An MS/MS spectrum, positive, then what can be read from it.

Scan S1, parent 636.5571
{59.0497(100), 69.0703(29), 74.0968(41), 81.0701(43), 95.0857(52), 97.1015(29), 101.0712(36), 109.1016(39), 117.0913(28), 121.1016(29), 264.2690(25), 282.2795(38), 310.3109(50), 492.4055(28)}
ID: Best ion formula, uncertain: C39H74NO5+. Confidence 0.57. RT = 7.0 min.
Peaks:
- 59.0497 = C3H7O+
- 69.0703 = C5H9+
- 81.0701 = C6H9+
- 95.0857 = C7H11+
- 97.1015 = C7H13+
- 109.1016 = C8H13+
- 117.0913 = C6H13O2+
- 264.2690 = C18H34N+
- 282.2795 = C18H36NO+
- 310.3109 = C20H40NO+
- 492.4055 = C30H54NO4+ (C9H20O lost)

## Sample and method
Organism or sample type: Mus musculus
Acquired on: Q-Exactive
Material: feces
Title: assorted dataset
